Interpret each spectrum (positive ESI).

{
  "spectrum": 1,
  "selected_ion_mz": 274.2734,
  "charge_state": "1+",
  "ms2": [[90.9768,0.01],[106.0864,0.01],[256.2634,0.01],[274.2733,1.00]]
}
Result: Ion formula C16H36NO2+; adduct and structure open. Estimated probability 1.00. Elutes at 5.4 min. Energy setting: 25.
Ranked candidates: Palmitic acid, CCCCCCCCCCCCCCCC(=O)O as [M+NH4]+, p=30%; Lauryldiethanolamine, CCCCCCCCCCCCN(CCO)CCO as [M+H]+, p=6%; other, p=64%
Peak assignments: 106.0864 C4H12NO2+ loss of C12H24; 256.2634 C16H34NO+ loss of H2O; 274.2733 precursor

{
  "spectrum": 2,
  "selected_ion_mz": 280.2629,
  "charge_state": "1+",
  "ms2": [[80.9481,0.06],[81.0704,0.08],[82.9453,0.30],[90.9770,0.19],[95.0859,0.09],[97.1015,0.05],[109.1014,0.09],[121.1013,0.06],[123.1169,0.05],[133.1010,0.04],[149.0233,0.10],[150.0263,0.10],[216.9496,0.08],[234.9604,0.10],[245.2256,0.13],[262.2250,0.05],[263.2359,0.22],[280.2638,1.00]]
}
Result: Ion formula C18H34NO+; adduct and structure open. Another ion of the same compound would help confirm this. Elutes at 5.4 min. Energy setting: 25.

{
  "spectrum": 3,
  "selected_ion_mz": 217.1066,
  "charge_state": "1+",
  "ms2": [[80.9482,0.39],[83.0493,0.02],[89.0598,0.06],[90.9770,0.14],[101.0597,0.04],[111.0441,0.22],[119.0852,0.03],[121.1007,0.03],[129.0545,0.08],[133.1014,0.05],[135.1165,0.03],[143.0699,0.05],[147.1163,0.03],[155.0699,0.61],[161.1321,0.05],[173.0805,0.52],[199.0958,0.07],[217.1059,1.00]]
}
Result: Ion C10H17O5+, likely [M+H]+ of C10H16O5; structure open. Estimated probability 0.79. Elutes at 5.4 min. Energy setting: 25.
Ranked candidates: Lactone G (AA-DEG), O=C1CCCCC(=O)OCCOCCO1 as [M+H]+, p=29%; bis(2-hydroxyethyl) hexanedioate, O=C(CCCCC(=O)OCCO)OCCO as [M+H-H2O]+, p=5%; other, p=66%
Peak assignments: 89.0598 C4H9O2+ loss of C6H8O3; 101.0597 C5H9O2+ loss of C5H8O3; 111.0441 C6H7O2+ loss of C4H10O3; 119.0852 C9H11+ loss of CH6O5; 121.1007 C9H13+ loss of CH4O5; 129.0545 C6H9O3+ loss of C4H8O2; 143.0699 C7H11O3+ loss of C3H6O2; 155.0699 C8H11O3+ loss of C2H6O2; 173.0805 C8H13O4+ loss of C2H4O; 199.0958 C10H15O4+ loss of H2O; 217.1059 precursor

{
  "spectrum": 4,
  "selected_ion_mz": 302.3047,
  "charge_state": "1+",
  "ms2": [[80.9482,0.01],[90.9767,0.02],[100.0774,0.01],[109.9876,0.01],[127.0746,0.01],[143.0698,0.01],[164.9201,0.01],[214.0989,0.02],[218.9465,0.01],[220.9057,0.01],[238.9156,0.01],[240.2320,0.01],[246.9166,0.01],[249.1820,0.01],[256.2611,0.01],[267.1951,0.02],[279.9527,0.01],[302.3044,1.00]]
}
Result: Ion formula probably C18H40NO2+. Elutes at 5.4 min. Energy setting: 25.

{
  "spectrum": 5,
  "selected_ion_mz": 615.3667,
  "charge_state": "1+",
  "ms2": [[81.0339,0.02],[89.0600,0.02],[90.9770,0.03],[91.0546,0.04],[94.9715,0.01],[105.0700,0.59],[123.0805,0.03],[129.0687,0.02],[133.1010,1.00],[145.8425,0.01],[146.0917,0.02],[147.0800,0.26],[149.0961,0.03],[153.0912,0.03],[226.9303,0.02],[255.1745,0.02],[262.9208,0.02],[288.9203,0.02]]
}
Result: Small ions: 133.1010 C10H13+, 105.0700 C8H9+. Elutes at 5.4 min. Energy setting: 25.

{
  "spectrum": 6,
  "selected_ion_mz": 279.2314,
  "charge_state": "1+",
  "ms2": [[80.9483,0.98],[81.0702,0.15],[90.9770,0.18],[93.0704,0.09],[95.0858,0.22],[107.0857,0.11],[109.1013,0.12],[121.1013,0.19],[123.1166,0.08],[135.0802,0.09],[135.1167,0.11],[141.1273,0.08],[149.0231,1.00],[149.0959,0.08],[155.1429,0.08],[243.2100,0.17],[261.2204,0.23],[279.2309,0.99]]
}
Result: Ion formula C18H31O2+; adduct and structure open. The spectrum may be mixed. Elutes at 5.5 min. Energy setting: 25.

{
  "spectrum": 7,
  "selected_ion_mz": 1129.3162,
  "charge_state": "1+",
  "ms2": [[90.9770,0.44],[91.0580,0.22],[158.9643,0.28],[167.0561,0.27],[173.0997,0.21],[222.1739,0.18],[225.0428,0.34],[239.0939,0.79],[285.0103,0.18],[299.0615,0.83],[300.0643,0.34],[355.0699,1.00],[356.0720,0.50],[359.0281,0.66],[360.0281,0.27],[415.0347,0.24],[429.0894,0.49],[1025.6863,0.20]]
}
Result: Reads as siloxane background ion. Estimated probability 0.95. Elutes at 5.4 min. Energy setting: 25.

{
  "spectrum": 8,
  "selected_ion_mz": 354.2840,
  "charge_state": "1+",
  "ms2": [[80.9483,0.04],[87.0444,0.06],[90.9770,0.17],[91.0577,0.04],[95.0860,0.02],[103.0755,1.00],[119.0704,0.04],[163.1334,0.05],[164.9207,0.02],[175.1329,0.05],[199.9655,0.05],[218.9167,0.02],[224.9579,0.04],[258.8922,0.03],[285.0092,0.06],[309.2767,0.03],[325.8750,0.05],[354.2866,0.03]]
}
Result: Ion formula probably C17H40NO6+. Estimated probability 0.67. Elutes at 5.4 min. Energy setting: 25.
Ranked candidates for C17H36O6 [M+NH4]+: CCCCOCCOCCOCOCCOCCOCCCC, p=33%; other, p=67%
Peak assignments: 87.0444 C4H7O2+; 103.0755 C5H11O2+; 119.0704 C5H11O3+; 163.1334 C8H19O3+ loss of C9H21NO3; 175.1329 C9H19O3+ loss of C8H21NO3; 354.2866 precursor

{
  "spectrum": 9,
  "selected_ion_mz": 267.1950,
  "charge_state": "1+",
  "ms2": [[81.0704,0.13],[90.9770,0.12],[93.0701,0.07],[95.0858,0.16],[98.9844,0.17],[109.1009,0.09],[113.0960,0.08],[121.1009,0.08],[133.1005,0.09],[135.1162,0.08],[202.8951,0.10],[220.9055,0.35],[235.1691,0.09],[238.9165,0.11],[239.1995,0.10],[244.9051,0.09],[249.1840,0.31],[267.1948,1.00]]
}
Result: Ion formula C16H27O3+; adduct and structure open. Estimated probability 0.94. Elutes at 5.5 min. Energy setting: 25.
Peak assignments: 81.0704 C6H9+ loss of C10H18O3; 93.0701 C7H9+ loss of C9H18O3; 95.0858 C7H11+ loss of C9H16O3; 109.1009 C8H13+ loss of C8H14O3; 113.0960 C7H13O+ loss of C9H14O2; 121.1009 C9H13+ loss of C7H14O3; 133.1005 C10H13+ loss of C6H14O3; 135.1162 C10H15+ loss of C6H12O3; 235.1691 C15H23O2+ loss of CH4O; 267.1948 precursor

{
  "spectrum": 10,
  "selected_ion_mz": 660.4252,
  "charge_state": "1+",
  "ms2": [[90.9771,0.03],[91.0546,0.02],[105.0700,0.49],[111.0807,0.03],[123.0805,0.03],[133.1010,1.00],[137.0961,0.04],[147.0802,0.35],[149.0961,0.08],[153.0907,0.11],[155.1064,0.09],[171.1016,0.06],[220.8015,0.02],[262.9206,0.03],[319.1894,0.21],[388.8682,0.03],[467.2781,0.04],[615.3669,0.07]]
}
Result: Formula candidates: C41H58NO6+, score 0.53. If C41H58NO6+: assigned ions: 615.3669 C39H51O6+, 171.1016 C9H15O3+, 155.1064 C9H15O2+, 153.0907 C9H13O2+, 149.0961 C10H13O+, 147.0802 C10H11O+, 137.0961 C9H13O+, 133.1010 C10H13+, 105.0700 C8H9+. Elutes at 5.4 min. Energy setting: 25.

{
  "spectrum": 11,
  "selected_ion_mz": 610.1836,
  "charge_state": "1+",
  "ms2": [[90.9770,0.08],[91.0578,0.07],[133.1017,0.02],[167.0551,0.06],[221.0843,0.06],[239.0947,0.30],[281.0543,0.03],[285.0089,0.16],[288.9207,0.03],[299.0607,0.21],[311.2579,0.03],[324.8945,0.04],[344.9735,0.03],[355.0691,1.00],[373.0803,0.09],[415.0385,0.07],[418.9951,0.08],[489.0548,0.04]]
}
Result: Reads as siloxane background ion. Estimated probability 0.95. Elutes at 5.4 min. Energy setting: 25.

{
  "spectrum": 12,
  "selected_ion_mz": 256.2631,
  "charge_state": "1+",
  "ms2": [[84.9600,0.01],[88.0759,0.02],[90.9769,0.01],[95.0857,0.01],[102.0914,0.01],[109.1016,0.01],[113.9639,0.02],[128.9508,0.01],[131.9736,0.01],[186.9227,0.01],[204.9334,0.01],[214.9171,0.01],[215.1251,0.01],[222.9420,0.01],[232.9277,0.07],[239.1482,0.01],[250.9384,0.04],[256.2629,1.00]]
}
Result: Ion formula probably C16H34NO+. The call may need more than this one scan. Elutes at 5.4 min. Energy setting: 25.

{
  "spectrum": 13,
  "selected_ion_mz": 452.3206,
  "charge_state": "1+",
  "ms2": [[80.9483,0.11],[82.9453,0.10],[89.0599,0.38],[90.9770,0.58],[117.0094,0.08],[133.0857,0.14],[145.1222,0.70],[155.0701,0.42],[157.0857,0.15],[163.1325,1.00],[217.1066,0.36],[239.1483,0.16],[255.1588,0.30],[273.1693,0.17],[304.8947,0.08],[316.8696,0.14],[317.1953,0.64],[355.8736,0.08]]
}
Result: [M+NH4]+ of C22H42O8; probably Bis[2-(2-butoxyethoxy)ethyl] hexandioate, CCCCOCCOCCOC(=O)CCCCC(=O)OCCOCCOCCCC or a near isomer. Estimated probability 0.88. Elutes at 5.4 min. Energy setting: 25.
Ranked candidates for C22H42O8 [M+NH4]+: Bis[2-(2-butoxyethoxy)ethyl] hexandioate, CCCCOCCOCCOC(=O)CCCCC(=O)OCCOCCOCCCC, p=34%; bis[2-(2-butoxyethoxy)ethyl] 2-propylpropanedioate, CCCCOCCOCCOC(=O)C(CCC)C(=O)OCCOCCOCCCC, p=4%; bis[2-[2-(2-methylpropoxy)ethoxy]ethyl] hexanedioate, CC(C)COCCOCCOC(=O)CCCCC(=O)OCCOCCOCC(C)C, p=4%; bis[2-(2-butoxyethoxy)ethyl] 3-methylpentanedioate, CCCCOCCOCCOC(=O)CC(C)CC(=O)OCCOCCOCCCC, p=3%; other, p=55%
Peak assignments: 89.0599 C4H9O2+; 133.0857 C6H13O3+; 145.1222 C8H17O2+; 155.0701 C8H11O3+; 157.0857 C8H13O3+; 163.1325 C8H19O3+; 217.1066 C10H17O5+; 239.1483 C10H23O6+

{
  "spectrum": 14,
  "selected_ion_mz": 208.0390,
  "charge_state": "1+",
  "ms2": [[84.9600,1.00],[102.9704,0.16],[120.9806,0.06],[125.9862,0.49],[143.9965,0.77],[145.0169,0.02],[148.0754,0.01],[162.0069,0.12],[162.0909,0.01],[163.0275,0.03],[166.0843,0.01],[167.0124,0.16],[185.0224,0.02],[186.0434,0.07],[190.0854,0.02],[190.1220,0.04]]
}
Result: Likely calcium adduct ion: CaC7H10N3O2+. Estimated probability 0.60. Elutes at 5.4 min. Energy setting: 25.

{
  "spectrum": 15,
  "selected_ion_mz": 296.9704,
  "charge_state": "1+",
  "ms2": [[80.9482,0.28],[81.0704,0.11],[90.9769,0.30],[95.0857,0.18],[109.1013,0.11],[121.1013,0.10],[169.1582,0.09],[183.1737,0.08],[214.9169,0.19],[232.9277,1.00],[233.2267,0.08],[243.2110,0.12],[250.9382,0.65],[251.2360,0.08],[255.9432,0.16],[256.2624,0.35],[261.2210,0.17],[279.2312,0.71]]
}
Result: Small ions: 95.0857 C7H11+, 81.0704 C6H9+. The spectrum may be mixed. Elutes at 5.4 min. Energy setting: 25.

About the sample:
Organism or sample type: Homo sapiens
MS platform: ABI Sciex 6600 TripleTOF
This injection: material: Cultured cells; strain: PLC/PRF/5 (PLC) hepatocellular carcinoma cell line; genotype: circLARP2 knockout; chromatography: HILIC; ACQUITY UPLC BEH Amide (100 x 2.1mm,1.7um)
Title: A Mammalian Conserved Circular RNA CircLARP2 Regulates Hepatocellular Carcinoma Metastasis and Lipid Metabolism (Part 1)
